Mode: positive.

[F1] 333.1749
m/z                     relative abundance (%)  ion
127.083                 27
129.065                 56                      C5H9N2O2+
152.070                 100                     C8H10NO2+
171.074                 28
173.092                 31                      C7H13N2O3+
198.077                 33                      C9H12NO4+
214.121                 25
215.105                 31
241.124                 24
271.138                 29                      C11H19N4O4+
Call: Ion C13H25N4O6+, likely [M+H]+ of C13H24N4O6; structure open. This scan alone may not settle the call. Estimated probability 0.83. Retention 26 s.
Chance of each structure for C13H24N4O6 [M+H]+: Thr-Asn-Val, CC(C)C(NC(=O)C(CC(N)=O)NC(=O)C(N)C(C)O)C(=O)O: 41%; not listed: 59%

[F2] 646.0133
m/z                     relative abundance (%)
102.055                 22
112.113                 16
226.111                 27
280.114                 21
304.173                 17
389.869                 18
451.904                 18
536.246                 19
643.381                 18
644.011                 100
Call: Low-mass fragments fit 102.055 C4H8NO2+. Formula: undetermined. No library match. Retention 321 s.

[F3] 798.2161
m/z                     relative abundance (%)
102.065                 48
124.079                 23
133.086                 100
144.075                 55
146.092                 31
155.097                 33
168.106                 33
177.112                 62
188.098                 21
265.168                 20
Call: Low-mass fragments fit 144.075 C5H10N3O2+. Formula: undetermined. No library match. Retention 370 s.

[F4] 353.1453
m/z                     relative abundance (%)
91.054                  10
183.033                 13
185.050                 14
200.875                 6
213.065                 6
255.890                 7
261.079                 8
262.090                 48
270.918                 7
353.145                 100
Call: The ion is C25H22P+. Retention 404 s.

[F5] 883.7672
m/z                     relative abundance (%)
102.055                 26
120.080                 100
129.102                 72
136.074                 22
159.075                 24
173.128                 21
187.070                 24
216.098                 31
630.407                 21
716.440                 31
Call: Low-mass fragments fit 120.080 C8H10N+, 102.055 C4H8NO2+. Formula: undetermined. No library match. Retention 405 s.

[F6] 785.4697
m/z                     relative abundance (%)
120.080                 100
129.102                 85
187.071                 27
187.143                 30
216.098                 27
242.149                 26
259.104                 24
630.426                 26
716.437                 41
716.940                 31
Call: Low-mass fragments fit 120.080 C8H10N+. Formula: undetermined. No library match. Retention 410 s.

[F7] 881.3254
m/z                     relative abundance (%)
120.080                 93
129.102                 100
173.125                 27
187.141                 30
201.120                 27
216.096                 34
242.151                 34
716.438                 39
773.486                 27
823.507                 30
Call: Low-mass fragments fit 120.080 C8H10N+. Formula: undetermined. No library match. Retention 420 s.

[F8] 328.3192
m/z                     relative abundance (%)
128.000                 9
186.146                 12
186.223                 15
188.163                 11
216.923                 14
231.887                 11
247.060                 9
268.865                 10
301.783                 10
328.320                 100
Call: Best ion formula, uncertain: C20H42NO2+. This scan alone may not settle the call. Retention 436 s.

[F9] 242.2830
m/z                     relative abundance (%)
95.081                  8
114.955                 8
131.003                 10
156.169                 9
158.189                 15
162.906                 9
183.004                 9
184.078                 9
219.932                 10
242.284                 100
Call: Best ion formula, uncertain: C16H36N+. Retention 445 s.

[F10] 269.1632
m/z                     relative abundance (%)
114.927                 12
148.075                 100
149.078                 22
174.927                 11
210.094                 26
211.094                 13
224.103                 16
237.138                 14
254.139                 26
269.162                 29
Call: Ion C17H21N2O+, likely [M+H]+ of C17H20N2O; structure open. Retention 447 s.

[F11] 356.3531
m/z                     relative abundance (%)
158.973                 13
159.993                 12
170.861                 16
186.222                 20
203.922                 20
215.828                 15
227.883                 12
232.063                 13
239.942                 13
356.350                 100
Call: Best ion formula, uncertain: C22H46NO2+. This scan alone may not settle the call. Much of the strong signal is not assigned to this ion. Retention 466 s.

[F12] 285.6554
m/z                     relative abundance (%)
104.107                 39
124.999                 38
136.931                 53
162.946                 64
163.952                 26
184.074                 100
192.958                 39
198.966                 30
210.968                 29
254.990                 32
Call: Formula: undetermined. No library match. Retention 522 s.

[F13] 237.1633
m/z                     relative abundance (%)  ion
107.084                 23                      C8H11+
115.053                 30                      C9H7+
116.061                 66
128.064                 21
129.069                 31                      C10H9+
131.086                 100                     C10H11+
165.066                 15
179.085                 15                      C14H11+
207.117                 84                      C16H15+
208.118                 20
Call: Best ion formula, uncertain: C18H21+. Estimated probability 0.57. Retention 524 s.

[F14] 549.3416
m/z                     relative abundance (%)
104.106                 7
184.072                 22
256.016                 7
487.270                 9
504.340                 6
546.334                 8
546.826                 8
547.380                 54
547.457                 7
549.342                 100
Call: Low-mass fragments fit 104.106 C5H14NO+. Formula: undetermined. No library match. Retention 534 s.

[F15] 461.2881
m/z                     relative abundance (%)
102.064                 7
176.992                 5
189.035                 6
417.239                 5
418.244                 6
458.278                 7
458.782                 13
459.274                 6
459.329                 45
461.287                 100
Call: Best ion formula, uncertain: C27H41O6+. The call may need more than this one scan. Retention 537 s.

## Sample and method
Source: Homo sapiens
Mass spectrometer: maXis
Preparation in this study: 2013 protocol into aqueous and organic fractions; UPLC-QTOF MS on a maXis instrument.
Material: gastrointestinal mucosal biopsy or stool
Method: aqueous extract, maXis
Project: Human dataset
Tags: Human, Gastrointestinal tract
